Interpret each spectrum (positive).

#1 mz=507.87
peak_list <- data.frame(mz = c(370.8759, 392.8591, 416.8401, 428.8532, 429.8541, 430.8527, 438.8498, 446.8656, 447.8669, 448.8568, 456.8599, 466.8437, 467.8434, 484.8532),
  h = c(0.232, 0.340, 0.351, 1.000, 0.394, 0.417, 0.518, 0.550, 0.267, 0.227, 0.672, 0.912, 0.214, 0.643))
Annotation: Likely inorganic or metal-containing ion. Eluted at 6.2 min.

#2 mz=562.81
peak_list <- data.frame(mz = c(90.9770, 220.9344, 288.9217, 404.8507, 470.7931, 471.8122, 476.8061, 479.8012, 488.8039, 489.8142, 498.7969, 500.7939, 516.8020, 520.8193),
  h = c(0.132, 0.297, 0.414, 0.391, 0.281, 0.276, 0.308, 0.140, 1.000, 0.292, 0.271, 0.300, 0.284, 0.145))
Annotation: Likely inorganic or metal-containing ion. Eluted at 6.2 min.

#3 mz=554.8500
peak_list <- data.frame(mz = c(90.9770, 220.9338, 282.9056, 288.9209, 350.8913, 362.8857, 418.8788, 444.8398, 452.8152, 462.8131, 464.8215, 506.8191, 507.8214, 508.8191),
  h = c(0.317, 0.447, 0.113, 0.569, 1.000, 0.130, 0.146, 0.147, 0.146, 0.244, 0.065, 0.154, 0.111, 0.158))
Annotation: Likely inorganic or metal-containing ion. Eluted at 6.2 min.

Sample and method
Source: Nostoc punctiforme
Mass spectrometer: Q Exactive
Preparation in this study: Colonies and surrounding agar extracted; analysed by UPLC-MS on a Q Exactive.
Genotype: pks2 knockout
Extract: colony and surrounding agar
Strain: ATCC 29133 (PCC 73102)
Study: Nostoc punctiforme ATCC 29133
